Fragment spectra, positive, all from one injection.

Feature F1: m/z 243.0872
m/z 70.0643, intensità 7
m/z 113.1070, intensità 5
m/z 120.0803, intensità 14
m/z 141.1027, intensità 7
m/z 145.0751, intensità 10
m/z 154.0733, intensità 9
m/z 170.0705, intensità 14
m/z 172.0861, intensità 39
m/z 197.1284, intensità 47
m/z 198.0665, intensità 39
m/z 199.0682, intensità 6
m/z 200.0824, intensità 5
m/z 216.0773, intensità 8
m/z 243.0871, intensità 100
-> Fragments: 216.0773 C11H10N3O2+, 200.0824 C11H10N3O+, 198.0665 C11H8N3O+, 172.0861 C10H10N3+, 170.0705 C10H8N3+, 145.0751 C9H9N2+. lumichrome, Cc1cc2nc3[nH]c(=O)[nH]c(=O)c3nc2cc1C; C12H10N4O2, [M+H]+. No standard was run. Estimated probability 0.96. Retention time: 4.6 min.
Ranked candidates for C12H10N4O2 [M+H]+: lumichrome, Cc1cc2nc3[nH]c(=O)[nH]c(=O)c3nc2cc1C 0.96 | none of these 0.04

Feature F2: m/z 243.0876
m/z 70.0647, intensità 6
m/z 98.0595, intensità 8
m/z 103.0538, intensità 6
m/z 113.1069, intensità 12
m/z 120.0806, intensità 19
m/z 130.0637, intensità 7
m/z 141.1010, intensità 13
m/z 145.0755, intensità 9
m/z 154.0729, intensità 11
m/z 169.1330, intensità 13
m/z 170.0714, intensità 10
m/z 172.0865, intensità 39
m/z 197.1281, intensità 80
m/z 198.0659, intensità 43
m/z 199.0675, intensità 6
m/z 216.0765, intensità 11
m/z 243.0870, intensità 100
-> Fragment formulas: 216.0765 C11H10N3O2+, 198.0659 C11H8N3O+, 172.0865 C10H10N3+. lumichrome, Cc1cc2nc3[nH]c(=O)[nH]c(=O)c3nc2cc1C; C12H10N4O2, [M+H]+. No standard was run. Retention time: 4.6 min.

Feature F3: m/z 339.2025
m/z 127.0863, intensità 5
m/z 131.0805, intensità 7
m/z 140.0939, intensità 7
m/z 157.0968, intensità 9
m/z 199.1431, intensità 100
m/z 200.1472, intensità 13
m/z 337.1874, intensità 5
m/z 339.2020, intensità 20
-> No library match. Ranked ion formulas (unconfirmed): C16H27N4O4+ (85% of fragment height). The first would be C16H26N4O4 as [M+H]+. Assuming C16H27N4O4+: peaks explained: 199.1431 C10H19N2O2+, 157.0968 C7H13N2O2+, 131.0805 C5H11N2O2+, 127.0863 C6H11N2O+. Retention time: 3.4 min.

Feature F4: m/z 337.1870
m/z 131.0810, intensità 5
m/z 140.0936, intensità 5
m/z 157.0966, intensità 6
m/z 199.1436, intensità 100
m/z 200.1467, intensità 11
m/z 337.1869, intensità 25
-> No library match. Ranked ion formulas (unconfirmed): C16H25N4O4+ (83% of fragment height). Retention time: 3.6 min.

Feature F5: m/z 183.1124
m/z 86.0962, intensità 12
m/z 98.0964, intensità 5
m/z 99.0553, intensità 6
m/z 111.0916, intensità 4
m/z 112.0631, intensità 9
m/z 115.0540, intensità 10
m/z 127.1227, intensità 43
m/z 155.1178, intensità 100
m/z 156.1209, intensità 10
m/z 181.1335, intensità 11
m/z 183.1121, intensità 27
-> Fragments: 155.1178 C8H15N2O+, 127.1227 C7H15N2+. Likely formula C9H14N2O2 ([M+H]+, ion C9H15N2O2+). Estimated probability 0.84. Retention time: 3.1 min.

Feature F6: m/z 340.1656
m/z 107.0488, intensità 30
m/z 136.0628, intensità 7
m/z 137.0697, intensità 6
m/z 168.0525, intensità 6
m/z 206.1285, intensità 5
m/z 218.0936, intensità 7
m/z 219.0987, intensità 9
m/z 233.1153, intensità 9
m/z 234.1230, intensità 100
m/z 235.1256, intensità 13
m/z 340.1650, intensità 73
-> Fragments: 234.1230 C12H16N3O2+, 206.1285 C11H16N3O+, 137.0697 C7H9N2O+, 107.0488 C7H7O+. Likely formula C19H21N3O3 ([M+H]+, ion C19H22N3O3+). Estimated probability 0.82. Retention time: 5.4 min.

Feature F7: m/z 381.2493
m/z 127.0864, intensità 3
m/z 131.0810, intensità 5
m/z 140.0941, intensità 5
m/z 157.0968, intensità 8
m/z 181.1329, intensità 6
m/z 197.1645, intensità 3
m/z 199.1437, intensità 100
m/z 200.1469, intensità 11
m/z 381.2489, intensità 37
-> Assigned ions: 199.1437 C10H19N2O2+, 157.0968 C7H13N2O2+. Ion formula probably C19H33N4O4+. Estimated probability 0.66. Retention time: 5.6 min.

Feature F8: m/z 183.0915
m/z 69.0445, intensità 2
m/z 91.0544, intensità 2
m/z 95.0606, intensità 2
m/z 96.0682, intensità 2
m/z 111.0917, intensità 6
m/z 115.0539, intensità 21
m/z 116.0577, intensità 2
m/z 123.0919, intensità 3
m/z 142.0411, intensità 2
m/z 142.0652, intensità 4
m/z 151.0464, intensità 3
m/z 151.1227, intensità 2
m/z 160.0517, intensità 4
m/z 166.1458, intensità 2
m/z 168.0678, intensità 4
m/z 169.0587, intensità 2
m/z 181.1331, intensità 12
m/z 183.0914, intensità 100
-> Peaks explained: 142.0652 C10H8N+, 115.0539 C9H7+, 95.0606 C5H7N2+, 91.0544 C7H7+, 69.0445 C3H5N2+. [M+H]+ of C12H10N2, probably Harman, Cc1nccc2c1[nH]c1ccccc12. Retention time: 3.5 min.

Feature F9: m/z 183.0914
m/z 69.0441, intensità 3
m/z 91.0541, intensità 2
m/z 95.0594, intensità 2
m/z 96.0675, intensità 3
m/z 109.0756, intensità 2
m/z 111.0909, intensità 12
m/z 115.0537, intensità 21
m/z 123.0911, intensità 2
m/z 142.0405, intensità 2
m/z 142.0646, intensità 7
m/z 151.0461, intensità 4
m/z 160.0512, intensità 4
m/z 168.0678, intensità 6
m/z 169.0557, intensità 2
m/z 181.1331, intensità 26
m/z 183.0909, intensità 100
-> Main product ions: 142.0646 C10H8N+, 115.0537 C9H7+, 91.0541 C7H7+, 69.0441 C3H5N2+. [M+H]+ of C12H10N2, probably Harman, Cc1nccc2c1[nH]c1ccccc12. Retention time: 3.4 min.

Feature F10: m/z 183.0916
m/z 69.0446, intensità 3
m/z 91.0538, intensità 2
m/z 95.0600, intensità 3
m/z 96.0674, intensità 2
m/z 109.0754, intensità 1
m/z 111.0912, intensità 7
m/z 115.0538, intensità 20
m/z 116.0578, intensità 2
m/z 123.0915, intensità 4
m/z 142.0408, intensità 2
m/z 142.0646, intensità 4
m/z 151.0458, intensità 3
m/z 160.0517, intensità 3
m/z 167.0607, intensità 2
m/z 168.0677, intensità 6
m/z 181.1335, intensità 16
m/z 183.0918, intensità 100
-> Fragments: 142.0646 C10H8N+, 115.0538 C9H7+, 95.0600 C5H7N2+. [M+H]+ of C12H10N2, probably Harman, Cc1nccc2c1[nH]c1ccccc12. Estimated probability 0.83. Retention time: 3.5 min.
Ranked candidates for C12H10N2 [M+H]+: Harman, Cc1nccc2c1[nH]c1ccccc12 0.83 | none of these 0.17

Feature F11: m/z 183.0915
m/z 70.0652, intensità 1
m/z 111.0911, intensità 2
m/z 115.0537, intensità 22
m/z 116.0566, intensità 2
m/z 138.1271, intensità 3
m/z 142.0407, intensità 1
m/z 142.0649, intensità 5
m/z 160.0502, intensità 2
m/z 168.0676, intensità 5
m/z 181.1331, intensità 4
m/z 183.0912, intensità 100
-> Peaks explained: 142.0649 C10H8N+, 115.0537 C9H7+. [M+H]+ of C12H10N2, probably Harman, Cc1nccc2c1[nH]c1ccccc12. Estimated probability 0.87. Retention time: 3.6 min.
Ranked candidates for C12H10N2 [M+H]+: Harman, Cc1nccc2c1[nH]c1ccccc12 0.87 | none of these 0.13

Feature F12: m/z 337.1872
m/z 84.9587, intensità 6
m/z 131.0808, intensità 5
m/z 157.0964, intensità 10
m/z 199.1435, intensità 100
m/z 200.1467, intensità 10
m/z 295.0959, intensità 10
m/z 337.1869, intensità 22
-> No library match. Ranked ion formulas (unconfirmed): C16H25N4O4+ (64% of fragment height). Low-mass fragments fit 131.0808 C5H11N2O2+. Retention time: 3.1 min.

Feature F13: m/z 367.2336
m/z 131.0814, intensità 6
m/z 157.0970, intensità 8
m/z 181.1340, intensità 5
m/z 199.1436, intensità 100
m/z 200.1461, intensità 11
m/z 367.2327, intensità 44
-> Ion formula probably C18H31N4O4+. This ion alone may not settle the call. Estimated probability 0.59. Retention time: 4.3 min.

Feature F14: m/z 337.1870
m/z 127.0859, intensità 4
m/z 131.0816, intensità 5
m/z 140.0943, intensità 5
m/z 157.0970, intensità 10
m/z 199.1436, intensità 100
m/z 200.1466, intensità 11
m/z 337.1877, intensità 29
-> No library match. Ranked ion formulas (unconfirmed): C16H25N4O4+ (86% of fragment height). Low-mass fragments fit 157.0970 C7H13N2O2+. Retention time: 3.6 min.

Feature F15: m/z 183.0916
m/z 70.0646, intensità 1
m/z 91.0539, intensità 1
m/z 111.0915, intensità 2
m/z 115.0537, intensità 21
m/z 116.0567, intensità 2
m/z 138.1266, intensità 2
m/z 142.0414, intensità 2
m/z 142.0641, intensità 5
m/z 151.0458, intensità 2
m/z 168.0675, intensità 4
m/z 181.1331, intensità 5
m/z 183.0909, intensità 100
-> Peaks explained: 142.0641 C10H8N+, 115.0537 C9H7+, 91.0539 C7H7+. [M+H]+ of C12H10N2, probably Harman, Cc1nccc2c1[nH]c1ccccc12. Estimated probability 0.87. Retention time: 3.6 min.
Ranked candidates for C12H10N2 [M+H]+: Harman, Cc1nccc2c1[nH]c1ccccc12 0.87 | none of these 0.13

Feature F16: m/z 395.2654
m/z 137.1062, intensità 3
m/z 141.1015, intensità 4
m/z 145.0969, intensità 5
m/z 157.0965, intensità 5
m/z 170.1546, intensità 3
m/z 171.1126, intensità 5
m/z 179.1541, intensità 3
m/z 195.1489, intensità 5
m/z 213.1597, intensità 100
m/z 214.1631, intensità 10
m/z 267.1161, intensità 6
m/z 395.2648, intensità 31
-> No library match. Ranked ion formulas (unconfirmed): C20H35N4O4+ (76% of fragment height). Low-mass fragments fit 171.1126 C8H15N2O2+, 145.0969 C6H13N2O2+. Retention time: 6.1 min.

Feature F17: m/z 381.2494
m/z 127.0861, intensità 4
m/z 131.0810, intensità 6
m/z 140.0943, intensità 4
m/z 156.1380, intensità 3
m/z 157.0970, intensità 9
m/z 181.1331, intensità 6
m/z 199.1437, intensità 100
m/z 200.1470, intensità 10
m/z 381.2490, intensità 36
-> Main product ions: 199.1437 C10H19N2O2+, 157.0970 C7H13N2O2+. Ion formula probably C19H33N4O4+. Estimated probability 0.66. Retention time: 5.3 min.

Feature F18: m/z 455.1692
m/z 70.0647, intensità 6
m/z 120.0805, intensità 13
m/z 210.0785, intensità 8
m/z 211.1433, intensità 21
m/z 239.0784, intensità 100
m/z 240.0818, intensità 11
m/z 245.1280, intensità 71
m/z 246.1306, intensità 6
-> Fragment formulas: 245.1280 C14H17N2O2+, 239.0784 C12H12N2NaO2+, 120.0805 C8H10N+, 70.0647 C4H8N+. Ion formula probably C24H24N4NaO4+. Estimated probability 0.58. Retention time: 4.1 min.

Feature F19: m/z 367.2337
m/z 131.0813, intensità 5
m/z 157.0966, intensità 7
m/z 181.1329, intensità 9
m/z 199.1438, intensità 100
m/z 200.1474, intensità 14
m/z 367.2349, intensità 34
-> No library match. Ranked ion formulas (unconfirmed): C18H31N4O4+ (83% of fragment height). Low-mass fragments fit 131.0813 C5H11N2O2+. Retention time: 4.2 min.

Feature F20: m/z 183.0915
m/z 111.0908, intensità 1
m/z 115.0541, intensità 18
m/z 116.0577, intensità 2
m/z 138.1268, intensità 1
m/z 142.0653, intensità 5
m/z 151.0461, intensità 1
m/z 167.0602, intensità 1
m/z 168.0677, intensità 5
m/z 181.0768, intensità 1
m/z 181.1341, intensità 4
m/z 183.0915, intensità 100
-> Main product ions: 167.0602 C11H7N2+, 142.0653 C10H8N+, 115.0541 C9H7+. [M+H]+ of C12H10N2, probably Harman, Cc1nccc2c1[nH]c1ccccc12. Likely class: Harmala alkaloids. Estimated probability 0.84. Retention time: 3.6 min.
Ranked candidates for C12H10N2 [M+H]+: Harman, Cc1nccc2c1[nH]c1ccccc12 0.84 | none of these 0.16

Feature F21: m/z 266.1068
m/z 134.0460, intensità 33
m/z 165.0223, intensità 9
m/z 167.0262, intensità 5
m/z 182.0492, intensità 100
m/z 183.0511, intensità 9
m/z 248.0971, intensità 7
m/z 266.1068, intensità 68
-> [M+H]+ of C11H15N5OS, probably CSc1nc(NCC=C(C)CO)c2[nH]cnc2n1. Estimated probability 0.73. Retention time: 4.3 min.
Ranked candidates for C11H15N5OS [M+H]+: CSc1nc(NCC=C(C)CO)c2[nH]cnc2n1 0.73 | none of these 0.27

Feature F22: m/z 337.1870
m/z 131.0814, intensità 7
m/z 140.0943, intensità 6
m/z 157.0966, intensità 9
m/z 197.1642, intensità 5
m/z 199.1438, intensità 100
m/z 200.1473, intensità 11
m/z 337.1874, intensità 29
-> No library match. Ranked ion formulas (unconfirmed): C16H25N4O4+ (86% of fragment height). Low-mass fragments fit 131.0814 C5H11N2O2+. Retention time: 3.9 min.

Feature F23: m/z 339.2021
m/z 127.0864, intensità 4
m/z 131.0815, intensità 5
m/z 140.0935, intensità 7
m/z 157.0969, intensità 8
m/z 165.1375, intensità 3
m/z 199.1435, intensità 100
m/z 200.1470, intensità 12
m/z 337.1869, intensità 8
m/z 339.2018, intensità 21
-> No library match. Ranked ion formulas (unconfirmed): C16H27N4O4+ (83% of fragment height). The first would be C16H26N4O4 as [M+H]+. Assuming C16H27N4O4+: main product ions: 199.1435 C10H19N2O2+, 157.0969 C7H13N2O2+, 131.0815 C5H11N2O2+. Retention time: 3.4 min.

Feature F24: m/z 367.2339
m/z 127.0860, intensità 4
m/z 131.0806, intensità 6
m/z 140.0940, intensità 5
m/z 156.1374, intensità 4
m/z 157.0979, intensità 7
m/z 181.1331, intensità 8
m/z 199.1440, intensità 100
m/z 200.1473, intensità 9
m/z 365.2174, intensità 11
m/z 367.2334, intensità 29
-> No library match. Ranked ion formulas (unconfirmed): C18H31N4O4+ (82% of fragment height). The first would be C18H30N4O4 as [M+H]+. Assuming C18H31N4O4+: peaks explained: 199.1440 C10H19N2O2+, 181.1331 C10H17N2O+, 131.0806 C5H11N2O2+. Retention time: 4.3 min.

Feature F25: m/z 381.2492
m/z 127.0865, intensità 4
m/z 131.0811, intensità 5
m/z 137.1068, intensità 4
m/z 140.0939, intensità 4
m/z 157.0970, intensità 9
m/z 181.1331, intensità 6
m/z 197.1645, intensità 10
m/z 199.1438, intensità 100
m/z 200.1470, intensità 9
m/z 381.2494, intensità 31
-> Fragments: 199.1438 C10H19N2O2+, 197.1645 C11H21N2O+, 181.1331 C10H17N2O+, 157.0970 C7H13N2O2+, 131.0811 C5H11N2O2+, 127.0865 C6H11N2O+. Ion formula probably C19H33N4O4+. Estimated probability 0.66. Retention time: 5.6 min.

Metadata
Source: Burkholderia
Mass spectrometer: impact
Strain: Burkholderia cenocepacia K56-2
Time: 24 h
Medium: LB
Extract: ethyl acetate
Project: Burkholderia trimethoprim LB
